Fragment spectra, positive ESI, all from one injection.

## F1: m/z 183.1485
85.0656:55[C5H9O+ (loss of C5H10N2)] 113.9619:24 123.0789:24 127.0681:32 137.0905:35 141.9493:24 141.9818:19 156.1375:999[C9H18NO+ (loss of HCN)] 157.1472:82 159.9669:103 161.1000:51 165.0939:22 167.1155:30 181.0826:53 183.1476:352[precursor]
Interpretation: Ion C10H19N2O+, likely [M+H]+ of C10H18N2O; structure open. A better scan would help confirm this. Elutes at 2.9 min.

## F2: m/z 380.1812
135.0571:63 150.0727:95 151.0724:54 182.0515:45 203.1628:54 219.1453:52 221.0813:45[C12H13O4+] 225.1200:65 241.0855:60[C15H13O3+] 245.9335:45 247.9351:82 248.0773:47 248.1384:999[C13H18N3O2+] 249.1366:73 267.1279:58 273.1118:49[C16H17O4+] 283.1122:60 303.0738:45 321.1728:58 341.0899:47 349.0041:62 378.1892:56
Interpretation: Tentative composition C18H26N3O6+. A better scan would help confirm this. Elutes at 2.9 min.

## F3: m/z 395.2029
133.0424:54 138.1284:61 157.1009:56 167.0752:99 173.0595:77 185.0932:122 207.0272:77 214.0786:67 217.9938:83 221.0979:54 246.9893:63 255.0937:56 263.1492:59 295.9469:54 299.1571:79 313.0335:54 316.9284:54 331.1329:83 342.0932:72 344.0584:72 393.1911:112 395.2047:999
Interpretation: Composition C19H32NaO7+; not identified further. This ion alone may not settle the call. Elutes at 3.0 min.

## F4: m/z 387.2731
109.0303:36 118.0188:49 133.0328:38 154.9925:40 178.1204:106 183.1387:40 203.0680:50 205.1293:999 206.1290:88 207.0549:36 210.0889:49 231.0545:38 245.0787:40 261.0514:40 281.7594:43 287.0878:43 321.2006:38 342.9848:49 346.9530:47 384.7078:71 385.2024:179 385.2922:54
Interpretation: No confident formula. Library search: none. Elutes at 3.0 min.

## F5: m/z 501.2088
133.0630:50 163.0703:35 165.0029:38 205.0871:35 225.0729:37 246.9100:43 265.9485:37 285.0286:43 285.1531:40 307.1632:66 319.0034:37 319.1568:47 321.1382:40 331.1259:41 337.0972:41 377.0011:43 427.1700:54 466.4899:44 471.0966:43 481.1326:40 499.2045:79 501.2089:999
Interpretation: Tentative composition C25H34NaO9+. This ion alone may not settle the call. Elutes at 3.0 min.

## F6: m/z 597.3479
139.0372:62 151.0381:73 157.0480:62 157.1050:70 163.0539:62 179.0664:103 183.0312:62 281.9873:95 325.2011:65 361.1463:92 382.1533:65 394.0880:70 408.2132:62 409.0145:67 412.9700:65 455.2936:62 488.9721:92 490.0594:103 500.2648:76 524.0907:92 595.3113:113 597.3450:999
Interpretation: Tentative composition C26H54NaO13+. This ion alone may not settle the call. Elutes at 3.0 min.

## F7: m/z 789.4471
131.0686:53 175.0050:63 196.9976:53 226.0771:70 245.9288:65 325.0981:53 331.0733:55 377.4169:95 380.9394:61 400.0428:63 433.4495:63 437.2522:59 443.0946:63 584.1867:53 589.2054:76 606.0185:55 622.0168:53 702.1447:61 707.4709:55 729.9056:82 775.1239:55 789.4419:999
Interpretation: Tentative composition C34H70NaO18+. This ion alone may not settle the call. Elutes at 3.1 min.

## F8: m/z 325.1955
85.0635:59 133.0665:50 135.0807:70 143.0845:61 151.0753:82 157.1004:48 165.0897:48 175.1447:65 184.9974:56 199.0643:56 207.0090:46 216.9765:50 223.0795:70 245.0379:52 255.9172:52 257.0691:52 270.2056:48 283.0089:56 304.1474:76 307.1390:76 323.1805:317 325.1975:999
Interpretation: By mass alone: 143.0845 C11H11+, 135.0807 C9H11O+. No confident formula. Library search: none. Elutes at 3.1 min.

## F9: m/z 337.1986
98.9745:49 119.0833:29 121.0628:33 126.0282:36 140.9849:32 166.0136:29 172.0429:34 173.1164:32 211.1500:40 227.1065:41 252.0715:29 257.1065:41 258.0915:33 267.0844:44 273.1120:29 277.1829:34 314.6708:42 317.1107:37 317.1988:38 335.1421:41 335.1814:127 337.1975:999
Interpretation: Tentative composition C17H30NaO5+. The call may need more than this one scan. Elutes at 3.1 min.

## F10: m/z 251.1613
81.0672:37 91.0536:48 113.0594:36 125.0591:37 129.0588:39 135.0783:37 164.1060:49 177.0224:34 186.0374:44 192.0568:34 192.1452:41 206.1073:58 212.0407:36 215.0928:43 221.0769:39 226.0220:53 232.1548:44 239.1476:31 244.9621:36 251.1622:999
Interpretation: Tentative composition C13H24NaO3+. A better scan would help confirm this. Elutes at 3.2 min.

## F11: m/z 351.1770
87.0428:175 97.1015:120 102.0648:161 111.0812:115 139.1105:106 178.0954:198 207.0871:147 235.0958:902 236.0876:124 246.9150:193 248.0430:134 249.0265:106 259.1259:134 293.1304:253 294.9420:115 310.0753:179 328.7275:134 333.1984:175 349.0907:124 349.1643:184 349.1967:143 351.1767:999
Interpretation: Tentative composition C17H28NaO6+. A better scan would help confirm this. Elutes at 3.2 min.

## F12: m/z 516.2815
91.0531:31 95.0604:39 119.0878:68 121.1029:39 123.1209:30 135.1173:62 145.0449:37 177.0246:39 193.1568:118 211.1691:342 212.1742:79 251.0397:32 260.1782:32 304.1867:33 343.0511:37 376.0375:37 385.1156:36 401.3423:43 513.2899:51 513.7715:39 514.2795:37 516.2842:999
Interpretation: Tentative composition C22H46NO10S+. A better scan would help confirm this. Elutes at 3.3 min.

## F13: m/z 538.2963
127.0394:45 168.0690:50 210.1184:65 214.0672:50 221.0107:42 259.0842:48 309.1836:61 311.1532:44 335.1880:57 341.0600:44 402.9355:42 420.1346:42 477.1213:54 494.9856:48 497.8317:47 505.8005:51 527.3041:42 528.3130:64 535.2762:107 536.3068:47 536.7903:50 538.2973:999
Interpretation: Tentative composition C26H45NNaO9+. This ion alone may not settle the call. Elutes at 3.3 min.

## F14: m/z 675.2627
97.0276:65[C5H5O2+] 137.0576:94[C6H10NaO2+] 151.0384:999[C8H7O3+] 152.0413:132 163.0590:65[C6H11O5+] 169.0484:169[C8H9O4+] 179.0680:54[C8H12NaO3+] 181.0467:443[C7H10NaO4+] 182.0481:61 191.0246:58 285.1237:56[C19H18NaO+] 295.0823:142 295.1247:54 313.0901:383 314.0940:119 319.1046:59 331.8581:54 343.1070:153 379.1902:54[C24H27O4+] 427.9998:61 439.3134:58 447.3311:58
Interpretation: Tentative composition C32H44NaO14+. Elutes at 3.4 min.

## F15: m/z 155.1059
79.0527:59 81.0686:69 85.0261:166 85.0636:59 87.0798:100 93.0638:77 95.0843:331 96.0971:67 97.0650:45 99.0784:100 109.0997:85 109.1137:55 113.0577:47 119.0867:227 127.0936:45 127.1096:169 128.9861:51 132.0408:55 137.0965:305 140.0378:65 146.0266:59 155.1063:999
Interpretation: Tentative composition C9H15O2+. Elutes at 3.4 min.

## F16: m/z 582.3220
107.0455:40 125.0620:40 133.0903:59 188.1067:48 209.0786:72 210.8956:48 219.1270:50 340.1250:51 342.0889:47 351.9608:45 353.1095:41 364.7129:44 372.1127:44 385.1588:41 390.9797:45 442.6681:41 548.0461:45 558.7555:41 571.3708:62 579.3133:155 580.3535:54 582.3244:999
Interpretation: Tentative composition C28H49NNaO10+. This ion alone may not settle the call. Elutes at 3.4 min.

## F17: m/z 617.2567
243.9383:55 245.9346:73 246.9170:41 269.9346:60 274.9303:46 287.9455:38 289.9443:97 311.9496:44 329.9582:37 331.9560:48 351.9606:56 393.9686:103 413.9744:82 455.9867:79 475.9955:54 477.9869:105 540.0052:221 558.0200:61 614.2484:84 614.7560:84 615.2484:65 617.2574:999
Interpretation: Tentative composition C30H42NaO12+. A better scan would help confirm this. Elutes at 3.5 min.

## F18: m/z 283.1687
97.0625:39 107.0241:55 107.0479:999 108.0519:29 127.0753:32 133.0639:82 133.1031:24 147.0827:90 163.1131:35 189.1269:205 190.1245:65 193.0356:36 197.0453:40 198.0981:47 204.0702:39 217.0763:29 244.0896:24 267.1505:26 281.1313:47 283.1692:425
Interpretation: Composition C19H23O2+; not identified further. A better scan would help confirm this. Elutes at 3.5 min.

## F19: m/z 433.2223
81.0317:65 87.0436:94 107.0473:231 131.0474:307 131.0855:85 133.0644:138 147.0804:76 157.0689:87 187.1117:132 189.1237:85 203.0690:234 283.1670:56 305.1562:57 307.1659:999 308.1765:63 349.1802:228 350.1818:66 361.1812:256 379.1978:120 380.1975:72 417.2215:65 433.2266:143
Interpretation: Tentative composition C24H33O7+. A better scan would help confirm this. Some main peaks are unassigned, so the spectrum may be mixed. Elutes at 3.5 min.

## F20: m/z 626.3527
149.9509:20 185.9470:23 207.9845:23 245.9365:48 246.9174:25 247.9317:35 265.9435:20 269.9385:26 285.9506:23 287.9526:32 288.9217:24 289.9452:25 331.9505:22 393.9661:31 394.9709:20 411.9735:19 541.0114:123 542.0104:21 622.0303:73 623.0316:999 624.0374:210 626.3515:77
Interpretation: Tentative composition C30H53NNaO11+. This ion alone may not settle the call. Some main peaks are unassigned, so the spectrum may be mixed. Elutes at 3.5 min.

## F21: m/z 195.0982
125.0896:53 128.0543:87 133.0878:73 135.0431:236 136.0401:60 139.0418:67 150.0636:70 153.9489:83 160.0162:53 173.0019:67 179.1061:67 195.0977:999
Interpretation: Tentative composition C9H16NaO3+. A better scan would help confirm this. Elutes at 3.5 min.

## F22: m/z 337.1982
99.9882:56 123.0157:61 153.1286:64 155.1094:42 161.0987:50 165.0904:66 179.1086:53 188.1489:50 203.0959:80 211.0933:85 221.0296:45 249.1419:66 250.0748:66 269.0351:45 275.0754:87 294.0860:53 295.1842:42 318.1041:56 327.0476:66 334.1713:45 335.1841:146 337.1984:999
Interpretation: Tentative composition C15H25N6O3+. A better scan would help confirm this. Elutes at 3.5 min.
